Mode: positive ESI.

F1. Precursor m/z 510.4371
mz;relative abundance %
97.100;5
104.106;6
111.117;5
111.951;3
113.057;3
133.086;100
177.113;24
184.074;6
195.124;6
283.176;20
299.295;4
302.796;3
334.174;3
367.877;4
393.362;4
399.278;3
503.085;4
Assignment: [M+NH4]+ of C27H56O7; a weak lead is CCCCCCCCCCCCCCCOCCOCCOCCOCCOCCOCCO or something close to it. Likely class: Organooxygen compounds. (p = 0.52). Eluted at 1538 s.
Candidates for C27H56O7 [M+NH4]+, with the chance of each: CCCCCCCCCCCCCCCOCCOCCOCCOCCOCCOCCO (0.39); other (0.61)
Peaks: m/z 111.117 C8H15+; m/z 195.124 C8H19O5+; m/z 283.176 C12H27O7+

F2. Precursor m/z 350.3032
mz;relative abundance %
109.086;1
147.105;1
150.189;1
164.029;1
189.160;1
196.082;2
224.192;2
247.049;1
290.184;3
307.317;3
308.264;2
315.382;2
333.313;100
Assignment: Tentative composition C20H41NNaO2+. Another ion of the same compound would help confirm this. Some main peaks are unassigned, so the spectrum may be mixed. Eluted at 1667 s.

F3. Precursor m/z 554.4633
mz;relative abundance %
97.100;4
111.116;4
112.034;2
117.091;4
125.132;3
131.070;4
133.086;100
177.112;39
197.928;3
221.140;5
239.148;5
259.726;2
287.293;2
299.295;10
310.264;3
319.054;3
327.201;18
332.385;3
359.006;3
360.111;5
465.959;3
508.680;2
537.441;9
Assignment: [M+NH4]+ of C29H60O8; a weak lead is CCCCCCCCCCCCCCCOCCOCCOCCOCCOCCOCCOCCO or something close to it. Likely class: Organooxygen compounds. (p = 0.51). Eluted at 1511 s.
Candidates for C29H60O8 [M+NH4]+, with the chance of each: CCCCCCCCCCCCCCCOCCOCCOCCOCCOCCOCCOCCO (0.48); other (0.52)
Peaks: m/z 131.070 C6H11O3+; m/z 239.148 C10H23O6+; m/z 299.295 C19H39O2+; m/z 327.201 C14H31O8+

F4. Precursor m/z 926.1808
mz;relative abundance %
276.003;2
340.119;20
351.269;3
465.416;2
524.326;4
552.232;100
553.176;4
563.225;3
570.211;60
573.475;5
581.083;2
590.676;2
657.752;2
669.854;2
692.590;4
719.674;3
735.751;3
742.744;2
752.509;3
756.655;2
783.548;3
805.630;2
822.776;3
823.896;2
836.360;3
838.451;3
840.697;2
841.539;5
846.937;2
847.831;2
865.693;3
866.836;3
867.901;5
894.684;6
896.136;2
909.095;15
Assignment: Tentative composition C28H47N7O20P3S+. (p = 0.57). Eluted at 1521 s.

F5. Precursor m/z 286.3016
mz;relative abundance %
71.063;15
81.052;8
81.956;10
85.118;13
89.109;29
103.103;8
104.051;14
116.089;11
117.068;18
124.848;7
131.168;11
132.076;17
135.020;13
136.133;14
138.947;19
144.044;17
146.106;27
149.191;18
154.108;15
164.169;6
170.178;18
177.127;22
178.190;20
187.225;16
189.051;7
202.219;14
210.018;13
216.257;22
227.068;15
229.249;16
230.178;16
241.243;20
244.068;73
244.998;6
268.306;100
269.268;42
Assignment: Precursor loses C2H7N to 241.243. Formula: undetermined. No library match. Eluted at 1833 s.

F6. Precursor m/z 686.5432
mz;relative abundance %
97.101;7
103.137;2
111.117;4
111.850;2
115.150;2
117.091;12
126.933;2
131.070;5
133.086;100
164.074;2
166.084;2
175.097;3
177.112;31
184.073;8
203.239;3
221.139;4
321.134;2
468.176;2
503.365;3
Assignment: [M+NH4]+ of C35H72O11; a weak lead is CCCCCCCCCCCCCCCOCCOCCOCCOCCOCCOCCOCCOCCOCCOCCO or something close to it. Likely class: Organooxygen compounds. (p = 0.51). Eluted at 1433 s.
Candidates for C35H72O11 [M+NH4]+, with the chance of each: CCCCCCCCCCCCCCCOCCOCCOCCOCCOCCOCCOCCOCCOCCOCCO (0.51); other (0.49)
Peaks: m/z 97.101 C7H13+; m/z 117.091 C6H13O2+; m/z 131.070 C6H11O3+; m/z 133.086 C6H13O3+; m/z 177.112 C8H17O4+

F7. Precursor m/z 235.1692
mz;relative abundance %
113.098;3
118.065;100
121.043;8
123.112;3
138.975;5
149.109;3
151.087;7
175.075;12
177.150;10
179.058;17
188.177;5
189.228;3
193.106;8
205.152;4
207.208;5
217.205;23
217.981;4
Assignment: Formula: undetermined. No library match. Eluted at 1763 s.

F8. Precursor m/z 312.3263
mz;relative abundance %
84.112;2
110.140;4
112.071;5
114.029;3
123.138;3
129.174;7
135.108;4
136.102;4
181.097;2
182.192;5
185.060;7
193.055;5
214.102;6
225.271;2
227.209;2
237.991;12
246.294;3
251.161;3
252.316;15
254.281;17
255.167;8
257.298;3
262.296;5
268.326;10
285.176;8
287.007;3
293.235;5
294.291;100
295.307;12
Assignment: Tentative composition C20H42NO+. (p = 0.83). Eluted at 1745 s.

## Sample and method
Organism: Homo sapiens
Acquired on: LTQ Orbitrap Velos
Preparation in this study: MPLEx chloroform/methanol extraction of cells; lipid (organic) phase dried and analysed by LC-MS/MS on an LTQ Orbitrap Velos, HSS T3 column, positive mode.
Time: 24 h
Material: primary lung fibroblasts
Method: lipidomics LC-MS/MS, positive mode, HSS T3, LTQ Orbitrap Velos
Treatment: icMERS-CoV infection
Title: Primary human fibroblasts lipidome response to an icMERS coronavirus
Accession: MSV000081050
